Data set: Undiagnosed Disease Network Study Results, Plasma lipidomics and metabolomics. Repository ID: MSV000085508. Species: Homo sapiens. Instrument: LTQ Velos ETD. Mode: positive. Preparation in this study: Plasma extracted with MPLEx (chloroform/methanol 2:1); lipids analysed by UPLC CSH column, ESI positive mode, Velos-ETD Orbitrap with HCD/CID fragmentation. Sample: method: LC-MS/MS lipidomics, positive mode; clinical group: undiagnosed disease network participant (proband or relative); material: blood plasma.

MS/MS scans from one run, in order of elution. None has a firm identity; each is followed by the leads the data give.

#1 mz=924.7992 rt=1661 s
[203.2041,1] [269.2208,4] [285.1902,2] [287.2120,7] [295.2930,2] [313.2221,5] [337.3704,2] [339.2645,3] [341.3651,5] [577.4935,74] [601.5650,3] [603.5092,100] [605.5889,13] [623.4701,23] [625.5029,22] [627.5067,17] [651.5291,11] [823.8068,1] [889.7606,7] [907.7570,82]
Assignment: Ion formula probably C59H106NO6+.

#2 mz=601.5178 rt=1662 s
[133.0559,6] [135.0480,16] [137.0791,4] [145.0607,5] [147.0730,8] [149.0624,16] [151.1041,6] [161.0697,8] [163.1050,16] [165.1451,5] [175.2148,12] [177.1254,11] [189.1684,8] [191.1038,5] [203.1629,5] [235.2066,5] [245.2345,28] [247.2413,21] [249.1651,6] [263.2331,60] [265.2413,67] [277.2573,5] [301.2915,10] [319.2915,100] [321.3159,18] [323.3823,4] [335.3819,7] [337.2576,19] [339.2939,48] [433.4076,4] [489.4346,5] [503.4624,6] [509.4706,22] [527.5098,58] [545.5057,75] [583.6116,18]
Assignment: Ion formula probably C39H69O4+. Some main peaks are unassigned, so the spectrum may be mixed.

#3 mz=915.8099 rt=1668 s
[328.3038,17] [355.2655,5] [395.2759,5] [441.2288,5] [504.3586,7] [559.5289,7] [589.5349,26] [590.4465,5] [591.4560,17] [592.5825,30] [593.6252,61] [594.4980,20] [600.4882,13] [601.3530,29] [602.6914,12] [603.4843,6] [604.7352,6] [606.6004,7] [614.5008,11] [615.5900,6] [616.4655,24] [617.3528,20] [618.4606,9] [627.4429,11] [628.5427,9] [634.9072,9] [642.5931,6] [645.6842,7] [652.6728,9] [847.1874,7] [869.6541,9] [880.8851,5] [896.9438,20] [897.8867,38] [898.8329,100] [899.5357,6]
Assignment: Ion formula probably C57H107N2O6+. Another ion of the same compound would help confirm this. Some main peaks are unassigned, so the spectrum may be mixed.
